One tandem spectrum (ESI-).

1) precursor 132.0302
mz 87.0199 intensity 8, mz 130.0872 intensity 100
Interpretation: Ion formula C4H6NO4-; adduct and structure open. Much of the strong signal is not assigned to this ion.
